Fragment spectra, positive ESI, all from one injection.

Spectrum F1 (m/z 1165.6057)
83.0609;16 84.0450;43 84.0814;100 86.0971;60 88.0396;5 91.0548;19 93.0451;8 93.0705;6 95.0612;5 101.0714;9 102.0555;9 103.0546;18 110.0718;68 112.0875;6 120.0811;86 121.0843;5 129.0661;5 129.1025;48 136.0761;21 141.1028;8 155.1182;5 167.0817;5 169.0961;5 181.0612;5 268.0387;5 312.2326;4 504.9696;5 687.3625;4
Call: By mass alone: 120.0811 C8H10N+, 110.0718 C5H8N3+, 84.0814 C5H10N+. Possible markers: 120.0811 (phenylalanine immonium), 110.0718 (histidine immonium), 84.0814 (lysine or pipecolate immonium). No confident formula. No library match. Observed at 364 s.

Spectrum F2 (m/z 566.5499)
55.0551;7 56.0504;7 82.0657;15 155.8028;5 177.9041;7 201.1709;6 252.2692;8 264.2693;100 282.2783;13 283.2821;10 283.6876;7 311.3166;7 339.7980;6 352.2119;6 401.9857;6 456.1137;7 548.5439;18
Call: Mass differences fit H2O to 548.5439. Best ion formula, uncertain: C36H72NO3+. This ion alone may not settle the call. Observed at 277 s.

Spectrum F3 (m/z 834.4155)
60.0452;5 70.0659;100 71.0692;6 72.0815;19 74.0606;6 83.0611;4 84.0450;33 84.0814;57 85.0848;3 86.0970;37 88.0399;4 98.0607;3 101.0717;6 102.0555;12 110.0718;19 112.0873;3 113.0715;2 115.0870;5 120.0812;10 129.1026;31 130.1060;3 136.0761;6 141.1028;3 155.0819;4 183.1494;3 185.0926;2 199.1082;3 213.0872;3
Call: By mass alone: 86.0970 C5H12N+, 84.0814 C5H10N+, 70.0659 C4H8N+. Possible markers: 86.0970 (leucine or isoleucine immonium), 84.0814 (lysine or pipecolate immonium), 70.0659 (proline immonium). No confident formula. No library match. Observed at 137 s.

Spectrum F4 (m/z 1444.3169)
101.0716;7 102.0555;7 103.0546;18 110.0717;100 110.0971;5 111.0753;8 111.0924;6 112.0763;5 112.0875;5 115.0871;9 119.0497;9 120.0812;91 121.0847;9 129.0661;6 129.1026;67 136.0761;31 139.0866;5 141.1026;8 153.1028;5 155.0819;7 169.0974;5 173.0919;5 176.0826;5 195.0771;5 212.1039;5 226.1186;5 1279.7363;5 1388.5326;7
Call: By mass alone: 120.0812 C8H10N+, 110.0717 C5H8N3+, 103.0546 C8H7+. Possible markers: 120.0812 (phenylalanine immonium), 110.0717 (histidine immonium). No confident formula. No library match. Observed at 363 s.

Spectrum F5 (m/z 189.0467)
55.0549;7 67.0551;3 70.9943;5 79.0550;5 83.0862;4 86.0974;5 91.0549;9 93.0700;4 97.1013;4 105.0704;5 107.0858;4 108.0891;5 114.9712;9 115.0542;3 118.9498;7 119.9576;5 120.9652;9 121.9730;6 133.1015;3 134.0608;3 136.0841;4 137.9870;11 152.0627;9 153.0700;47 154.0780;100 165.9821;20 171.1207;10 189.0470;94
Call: Mass differences fit HCl to 153.0700. Best ion formula, uncertain: C12H10Cl+. This ion alone may not settle the call. Observed at 137 s.

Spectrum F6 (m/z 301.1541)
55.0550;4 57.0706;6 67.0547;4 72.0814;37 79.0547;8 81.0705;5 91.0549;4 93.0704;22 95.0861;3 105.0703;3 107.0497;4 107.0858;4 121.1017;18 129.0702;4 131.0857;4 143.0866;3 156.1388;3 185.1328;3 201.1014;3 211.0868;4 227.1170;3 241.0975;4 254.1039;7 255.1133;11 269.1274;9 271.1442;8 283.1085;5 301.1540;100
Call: Mass differences fit CH2O to 271.1442, C2H6O to 255.1133. By mass alone: 121.1017 C9H13+, 93.0704 C7H9+, 72.0814 C4H10N+. Candidate ion formulas, none certain: C17H21N2O3+, score 0.65. The first would be C17H20N2O3 as [M+H]+. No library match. Observed at 154 s.

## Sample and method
Species: Mus musculus
Instrument: Q Exactive Plus
Study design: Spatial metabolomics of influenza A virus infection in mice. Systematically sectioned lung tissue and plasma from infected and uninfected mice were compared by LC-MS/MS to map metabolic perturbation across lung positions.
Run details: treatment: uninfected control; extract: methanol-water then dichloromethane-methanol; health: healthy; method: C8 reverse phase, positive polarity, ddMS2, Q Exactive Plus; material: lung tissue; latitude and longitude as deposited: 35.19 N, 97.44 W
Dataset: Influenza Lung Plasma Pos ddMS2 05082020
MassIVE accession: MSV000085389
